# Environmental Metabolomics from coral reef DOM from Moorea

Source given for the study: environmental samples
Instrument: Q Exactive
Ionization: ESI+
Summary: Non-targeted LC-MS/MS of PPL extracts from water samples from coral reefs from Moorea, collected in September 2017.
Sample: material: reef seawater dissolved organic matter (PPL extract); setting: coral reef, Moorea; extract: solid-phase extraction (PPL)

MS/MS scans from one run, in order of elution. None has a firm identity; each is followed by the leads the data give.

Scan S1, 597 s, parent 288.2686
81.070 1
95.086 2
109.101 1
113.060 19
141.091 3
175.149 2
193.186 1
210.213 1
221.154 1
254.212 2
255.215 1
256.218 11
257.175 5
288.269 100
By mass alone: 109.101 C8H13+, 95.086 C7H11+, 81.070 C6H9+.

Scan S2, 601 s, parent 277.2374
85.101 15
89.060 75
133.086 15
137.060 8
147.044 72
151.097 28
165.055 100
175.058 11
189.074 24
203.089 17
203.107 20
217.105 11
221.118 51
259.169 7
By mass alone: 151.097 C6H15O4+, 133.086 C6H13O3+, 89.060 C4H9O2+, 85.101 C6H13+. Commonly read as 133.086 (polyethylene glycol unit), 89.060 (polyethylene glycol unit), though other structures fit.

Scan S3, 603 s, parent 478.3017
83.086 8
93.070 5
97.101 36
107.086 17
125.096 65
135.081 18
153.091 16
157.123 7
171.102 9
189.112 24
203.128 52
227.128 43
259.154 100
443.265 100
By mass alone: 171.102 C9H15O3+, 157.123 C9H17O2+, 153.091 C9H13O2+, 135.081 C9H11O+, 125.096 C8H13O+, 107.086 C8H11+, 97.101 C7H13+, 83.086 C6H11+.

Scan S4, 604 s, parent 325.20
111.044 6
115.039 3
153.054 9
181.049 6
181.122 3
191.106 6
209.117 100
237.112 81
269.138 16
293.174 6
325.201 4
By mass alone: 153.054 C8H9O3+, 111.044 C6H7O2+.

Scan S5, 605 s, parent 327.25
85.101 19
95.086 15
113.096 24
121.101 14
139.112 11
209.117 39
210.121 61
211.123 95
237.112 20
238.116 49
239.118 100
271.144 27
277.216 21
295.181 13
By mass alone: 121.101 C9H13+, 113.096 C7H13O+, 95.086 C7H11+, 85.101 C6H13+.

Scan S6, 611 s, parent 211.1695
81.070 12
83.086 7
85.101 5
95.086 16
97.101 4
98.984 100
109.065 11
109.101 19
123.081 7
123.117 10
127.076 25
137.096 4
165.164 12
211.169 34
By mass alone: 165.164 C12H21+, 127.076 C7H11O2+, 123.117 C9H15+, 123.081 C8H11O+, 109.101 C8H13+, 109.065 C7H9O+, 95.086 C7H11+, 83.086 C6H11+, 81.070 C6H9+.

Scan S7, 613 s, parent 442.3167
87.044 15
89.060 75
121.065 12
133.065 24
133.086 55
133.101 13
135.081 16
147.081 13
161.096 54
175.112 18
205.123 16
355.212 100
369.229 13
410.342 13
By mass alone: 135.081 C9H11O+, 133.101 C10H13+, 133.086 C6H13O3+, 121.065 C8H9O+, 89.060 C4H9O2+, 87.044 C4H7O2+. Commonly read as 133.086 (polyethylene glycol unit), 89.060 (polyethylene glycol unit), though other structures fit.

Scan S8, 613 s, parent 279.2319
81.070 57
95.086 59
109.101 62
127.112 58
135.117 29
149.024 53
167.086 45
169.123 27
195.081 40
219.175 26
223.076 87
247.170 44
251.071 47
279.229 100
By mass alone: 169.123 C10H17O2+, 135.117 C10H15+, 127.112 C8H15O+, 109.101 C8H13+, 95.086 C7H11+, 81.070 C6H9+.

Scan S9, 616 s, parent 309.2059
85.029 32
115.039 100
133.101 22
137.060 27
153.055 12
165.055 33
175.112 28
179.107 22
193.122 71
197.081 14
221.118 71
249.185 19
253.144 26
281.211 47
By mass alone: 153.055 C8H9O3+, 137.060 C8H9O2+, 133.101 C10H13+, 115.039 C5H7O3+, 85.029 C4H5O2+.

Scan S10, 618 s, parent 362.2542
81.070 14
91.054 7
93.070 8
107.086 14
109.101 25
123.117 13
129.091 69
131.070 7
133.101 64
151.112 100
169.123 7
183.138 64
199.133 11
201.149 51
By mass alone: 169.123 C10H17O2+, 151.112 C10H15O+, 133.101 C10H13+, 131.070 C6H11O3+, 129.091 C7H13O2+, 123.117 C9H15+, 109.101 C8H13+, 107.086 C8H11+, 93.070 C7H9+, 91.054 C7H7+, 81.070 C6H9+.

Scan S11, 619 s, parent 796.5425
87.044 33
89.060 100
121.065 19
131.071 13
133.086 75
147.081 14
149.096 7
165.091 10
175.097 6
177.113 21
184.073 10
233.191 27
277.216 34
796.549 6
By mass alone: 165.091 C10H13O2+, 149.096 C10H13O+, 133.086 C6H13O3+, 131.071 C6H11O3+, 121.065 C8H9O+, 89.060 C4H9O2+, 87.044 C4H7O2+. Commonly read as 133.086 (polyethylene glycol unit), 89.060 (polyethylene glycol unit), though other structures fit.

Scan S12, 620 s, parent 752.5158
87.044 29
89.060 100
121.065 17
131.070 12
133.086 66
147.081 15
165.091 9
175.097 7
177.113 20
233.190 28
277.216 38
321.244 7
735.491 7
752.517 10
By mass alone: 165.091 C10H13O2+, 133.086 C6H13O3+, 131.070 C6H11O3+, 121.065 C8H9O+, 89.060 C4H9O2+, 87.044 C4H7O2+. Commonly read as 133.086 (polyethylene glycol unit), 89.060 (polyethylene glycol unit), though other structures fit.

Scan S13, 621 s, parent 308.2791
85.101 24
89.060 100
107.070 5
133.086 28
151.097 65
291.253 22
By mass alone: 151.097 C6H15O4+, 107.070 C4H11O3+, 89.060 C4H9O2+, 85.101 C6H13+. Commonly read as 89.060 (polyethylene glycol unit), though other structures fit.

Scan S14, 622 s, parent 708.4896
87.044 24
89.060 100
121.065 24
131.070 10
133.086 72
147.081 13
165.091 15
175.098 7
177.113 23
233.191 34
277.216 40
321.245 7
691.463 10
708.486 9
By mass alone: 133.086 C6H13O3+, 131.070 C6H11O3+, 121.065 C8H9O+, 89.060 C4H9O2+, 87.044 C4H7O2+. Commonly read as 133.086 (polyethylene glycol unit), 89.060 (polyethylene glycol unit), though other structures fit.

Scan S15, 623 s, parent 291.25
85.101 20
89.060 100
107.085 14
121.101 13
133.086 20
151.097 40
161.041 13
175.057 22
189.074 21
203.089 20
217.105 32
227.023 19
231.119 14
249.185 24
By mass alone: 89.060 C4H9O2+, 85.101 C6H13+. Commonly read as 89.060 (polyethylene glycol unit), though other structures fit.
